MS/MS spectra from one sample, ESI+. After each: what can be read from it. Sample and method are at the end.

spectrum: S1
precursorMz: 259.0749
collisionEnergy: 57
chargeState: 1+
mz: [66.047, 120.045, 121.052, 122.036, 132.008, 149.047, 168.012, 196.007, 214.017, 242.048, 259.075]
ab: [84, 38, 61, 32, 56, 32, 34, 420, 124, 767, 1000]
assignment: [null, "C7H6NO+ loss of C3H9NO3S", null, null, null, null, "C7H6NO2S+ loss of C3H9NO2", "C8H6NO3S+ loss of C2H9NO", "C8H8NO4S+ loss of C2H7N", "C10H12NO4S+ loss of NH3", "C10H15N2O4S+ (precursor)"]
Result: [M+H]+ of C10H14N2O4S, probably 4-amino-5-ethylsulfonyl-2-methoxybenzamide, CCS(=O)(=O)c1cc(C(N)=O)c(OC)cc1N. Estimated probability 0.74. RT = 27 s.
Possible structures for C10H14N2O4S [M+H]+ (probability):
4-amino-5-ethylsulfonyl-2-methoxybenzamide, CCS(=O)(=O)c1cc(C(N)=O)c(OC)cc1N: 0.74
other: 0.26

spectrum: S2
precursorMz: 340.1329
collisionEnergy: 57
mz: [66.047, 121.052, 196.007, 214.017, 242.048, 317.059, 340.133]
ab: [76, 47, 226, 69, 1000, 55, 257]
assignment: [null, null, "C8H6NO3S+ loss of C7H16N2O", "C8H8NO4S+ loss of C7H14N2", "C10H12NO4S+ loss of C5H10N2", null, "C15H22N3O4S+ (precursor)"]
Result: Tentative composition C15H22N3O4S+. Estimated probability 0.76. RT = 28 s

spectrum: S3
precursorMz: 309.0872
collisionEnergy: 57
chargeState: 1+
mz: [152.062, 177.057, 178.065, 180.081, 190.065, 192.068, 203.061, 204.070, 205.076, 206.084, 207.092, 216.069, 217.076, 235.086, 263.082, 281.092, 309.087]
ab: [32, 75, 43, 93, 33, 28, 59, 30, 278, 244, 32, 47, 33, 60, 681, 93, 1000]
assignment: [null, "C13H7N+•", "C13H8N+ loss of C4H5NO4", "C13H10N+ loss of C4H3NO4", "C14H8N+ loss of C3H5NO4", null, null, null, "C14H9N2+ loss of C3H4O4", "C14H10N2+•", "C14H11N2+ loss of C3H2O4", null, "C15H9N2+ loss of C2H4O4", "C15H11N2O+ loss of C2H2O3", "C16H11N2O2+ loss of CH2O2", "C16H13N2O3+ loss of CO", "C17H13N2O4+ (precursor)"]
Result: Tentatively Flazin, O=C(O)c1cc2c([nH]c3ccccc32)c(-c2ccc(CO)o2)n1 (C17H12N2O4, [M+H]+). Estimated probability 0.52. RT = 32 s.
Possible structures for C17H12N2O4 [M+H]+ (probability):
Flazin, O=C(O)c1cc2c([nH]c3ccccc32)c(-c2ccc(CO)o2)n1: 0.52
O=C1c2ncccc2-c2[nH]c(=O)c3cc(CO)c(CO)cc3c21: 0.03
other: 0.45

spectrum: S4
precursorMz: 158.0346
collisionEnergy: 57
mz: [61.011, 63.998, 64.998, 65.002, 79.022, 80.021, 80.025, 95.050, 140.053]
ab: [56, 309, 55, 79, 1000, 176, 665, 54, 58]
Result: Fragments with one fitting formula: 95.050 C6H7O+, 80.025 C3H2N3+. No confident formula. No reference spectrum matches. The spectrum may be mixed. RT = 35 s

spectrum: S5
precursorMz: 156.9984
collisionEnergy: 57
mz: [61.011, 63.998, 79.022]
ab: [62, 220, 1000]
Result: Formula candidates: C3H9O3S2+, score 0.40. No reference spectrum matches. The spectrum may be mixed. RT = 36 s

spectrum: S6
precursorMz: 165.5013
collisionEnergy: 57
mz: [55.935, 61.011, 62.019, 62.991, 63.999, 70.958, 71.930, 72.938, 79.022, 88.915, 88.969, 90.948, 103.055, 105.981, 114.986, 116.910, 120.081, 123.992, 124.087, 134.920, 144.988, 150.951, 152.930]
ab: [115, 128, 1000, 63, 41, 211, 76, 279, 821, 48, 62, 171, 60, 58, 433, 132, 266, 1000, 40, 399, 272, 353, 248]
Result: No confident formula. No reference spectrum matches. RT = 37 s

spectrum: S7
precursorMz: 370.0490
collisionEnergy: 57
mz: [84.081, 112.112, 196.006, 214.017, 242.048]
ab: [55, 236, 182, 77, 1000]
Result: Fragments with one fitting formula: 112.112 C7H14N+, 84.081 C5H10N+. No confident formula. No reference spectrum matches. The spectrum may be mixed. RT = 54 s

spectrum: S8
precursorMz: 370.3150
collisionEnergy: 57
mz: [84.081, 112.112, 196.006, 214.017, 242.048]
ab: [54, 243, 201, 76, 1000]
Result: Fragments with one fitting formula: 112.112 C7H14N+, 84.081 C5H10N+. No confident formula. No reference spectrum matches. The spectrum may be mixed. RT = 54 s

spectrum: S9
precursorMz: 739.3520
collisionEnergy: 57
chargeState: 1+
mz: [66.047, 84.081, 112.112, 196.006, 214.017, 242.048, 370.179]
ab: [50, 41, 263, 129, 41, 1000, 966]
assignment: [null, "C5H10N+", "C7H14N+ (piece *CC1CCCN1CC)", "C8H6NO3S+", "C8H8NO4S+", null, null]
Result: [2M+H]+ of C17H27N3O4S, probably Amisulpride, CCN1CCCC1CNC(=O)c1cc(S(=O)(=O)CC)c(N)cc1OC. Another ion of the same compound would help confirm this. Estimated probability 0.76. RT = 54 s

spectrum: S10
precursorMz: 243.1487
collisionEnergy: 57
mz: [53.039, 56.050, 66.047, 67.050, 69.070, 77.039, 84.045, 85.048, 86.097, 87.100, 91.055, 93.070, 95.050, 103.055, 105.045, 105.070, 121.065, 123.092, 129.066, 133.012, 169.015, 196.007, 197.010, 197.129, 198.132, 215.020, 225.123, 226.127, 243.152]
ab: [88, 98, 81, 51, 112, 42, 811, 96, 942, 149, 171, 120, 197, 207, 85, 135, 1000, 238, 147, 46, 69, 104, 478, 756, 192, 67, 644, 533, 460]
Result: Fragments with one fitting formula: 123.092 C7H11N2+, 121.065 C8H9O+, 105.070 C8H9+, 105.045 C6H5N2+, 103.055 C8H7+, 95.050 C6H7O+, 93.070 C7H9+, 91.055 C7H7+, 86.097 C5H12N+, 84.045 C4H6NO+, 69.070 C5H9+, 56.050 C3H6N+, 53.039 C4H5+. Commonly read as 91.055 (benzyl or tropylium), 86.097 (leucine or isoleucine immonium), 84.045 (glutamate or glutamine fragment), though other structures fit. Formula candidates: C15H19N2O+, score 0.12. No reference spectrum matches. The spectrum may be mixed. RT = 55 s

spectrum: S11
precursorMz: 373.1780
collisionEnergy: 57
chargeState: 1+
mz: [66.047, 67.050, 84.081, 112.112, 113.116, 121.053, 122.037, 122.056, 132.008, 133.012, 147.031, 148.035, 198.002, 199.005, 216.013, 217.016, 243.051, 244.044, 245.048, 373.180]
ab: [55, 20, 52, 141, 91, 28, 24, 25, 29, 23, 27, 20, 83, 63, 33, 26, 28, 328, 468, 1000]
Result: Fragments with one fitting formula: 112.112 C7H14N+, 84.081 C5H10N+. No confident formula. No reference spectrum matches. RT = 57 s

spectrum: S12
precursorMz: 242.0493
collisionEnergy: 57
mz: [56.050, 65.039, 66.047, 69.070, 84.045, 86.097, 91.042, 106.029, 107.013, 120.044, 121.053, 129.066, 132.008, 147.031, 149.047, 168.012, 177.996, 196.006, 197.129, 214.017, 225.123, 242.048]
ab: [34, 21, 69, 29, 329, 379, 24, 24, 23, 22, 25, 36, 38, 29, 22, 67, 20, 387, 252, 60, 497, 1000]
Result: Fragments with one fitting formula: 84.045 C4H6NO+, 69.070 C5H9+. Commonly read as 84.045 (glutamate or glutamine fragment), though other structures fit. No confident formula. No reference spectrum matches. The spectrum may be mixed. RT = 58 s

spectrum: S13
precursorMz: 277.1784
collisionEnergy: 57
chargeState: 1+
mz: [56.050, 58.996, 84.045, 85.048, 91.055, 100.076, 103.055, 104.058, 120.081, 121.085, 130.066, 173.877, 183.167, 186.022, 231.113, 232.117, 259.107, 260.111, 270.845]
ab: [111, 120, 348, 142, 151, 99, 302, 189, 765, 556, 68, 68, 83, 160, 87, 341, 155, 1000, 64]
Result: Fragments with one fitting formula: 103.055 C8H7+, 100.076 C5H10NO+, 84.045 C4H6NO+, 56.050 C3H6N+. Commonly read as 84.045 (glutamate or glutamine fragment), though other structures fit. No confident formula. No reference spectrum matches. RT = 58 s

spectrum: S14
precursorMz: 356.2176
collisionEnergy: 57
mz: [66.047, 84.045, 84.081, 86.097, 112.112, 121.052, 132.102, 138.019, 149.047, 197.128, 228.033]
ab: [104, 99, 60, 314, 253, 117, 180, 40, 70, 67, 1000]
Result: The ion is C17H30N3O5+. A better scan would help confirm this. The spectrum may be mixed. RT = 61 s

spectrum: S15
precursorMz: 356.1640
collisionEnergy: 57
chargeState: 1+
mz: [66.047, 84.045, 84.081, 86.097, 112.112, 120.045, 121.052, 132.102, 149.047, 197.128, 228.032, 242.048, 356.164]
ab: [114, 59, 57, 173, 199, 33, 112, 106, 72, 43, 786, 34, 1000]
assignment: [null, "C4H6NO+", "C5H10N+", "C5H12N+", "C7H14N+", "C7H6NO+", "C7H7NO+•", "C6H14NO2+", null, "C10H17N2O2+ loss of C6H9NO2S", "C9H10NO4S+ loss of C7H16N2", null, "C16H26N3O4S+ (precursor)"]
Result: [M+H]+ of C16H25N3O4S; a weak lead is CCN1CCCC1CNC(=O)c1cc(NS(C)(=O)=O)ccc1OC or something close to it. Likely class: Benzene and substituted derivatives. Estimated probability 0.50. RT = 62 s

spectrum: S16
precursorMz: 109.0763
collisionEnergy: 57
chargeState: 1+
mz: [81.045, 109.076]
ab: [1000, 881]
assignment: ["C4H5N2+ loss of C2H4", "C6H9N2+ (precursor)"]
Result: The ion is C6H9N2+. Estimated probability 0.98. RT = 87 s.
Possible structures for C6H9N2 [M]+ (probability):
1-ethylpyrazin-1-ium, CC[n+]1ccncc1: 0.11
other: 0.89

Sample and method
Acquired on: Thermo Q Exactive HF hybrid Orbitrap
Run details: run type: medium control; dose: 20 µM; treatment: Amisulpride; medium: Brain Heart Infusion; material: bacterial growth medium; sample source: bacterial growth media
Project: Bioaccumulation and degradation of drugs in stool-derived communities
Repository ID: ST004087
